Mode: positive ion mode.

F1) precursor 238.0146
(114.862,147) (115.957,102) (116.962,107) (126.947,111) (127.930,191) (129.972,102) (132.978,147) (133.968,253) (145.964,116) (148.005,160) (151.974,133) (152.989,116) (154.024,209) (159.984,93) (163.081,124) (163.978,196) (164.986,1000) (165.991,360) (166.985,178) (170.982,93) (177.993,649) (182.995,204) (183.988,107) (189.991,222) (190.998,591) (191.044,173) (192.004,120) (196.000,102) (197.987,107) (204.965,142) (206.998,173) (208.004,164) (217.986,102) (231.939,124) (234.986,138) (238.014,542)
Precursor loses CH2O to 208.004, C2H4O2 to 177.993. Formula: undetermined. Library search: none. It comes off at 14.1 min.

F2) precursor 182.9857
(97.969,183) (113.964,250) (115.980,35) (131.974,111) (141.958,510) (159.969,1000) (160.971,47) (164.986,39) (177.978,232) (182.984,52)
Likely inorganic or metal-containing ion. It comes off at 14.1 min.

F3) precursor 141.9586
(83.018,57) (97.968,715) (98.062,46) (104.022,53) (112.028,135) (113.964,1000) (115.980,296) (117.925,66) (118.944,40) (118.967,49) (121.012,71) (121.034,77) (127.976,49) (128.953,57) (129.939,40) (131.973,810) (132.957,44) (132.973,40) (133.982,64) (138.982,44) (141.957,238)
Likely inorganic or metal-containing ion. It comes off at 14.1 min.

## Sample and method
Species: Mus musculus
Instrument: maXis
Study design: Metabolomics of a mouse model of autism induced by maternal immune stimulation (poly I:C) in pregnant mice, with offspring or dams carrying or not Streptococcus colonization. Many tissues and biofluids (feces, brain, liver, placenta, intestine, serum, urine) were sampled.
Treatment: poly I:C, Streptococcus
Material: liver
Dataset: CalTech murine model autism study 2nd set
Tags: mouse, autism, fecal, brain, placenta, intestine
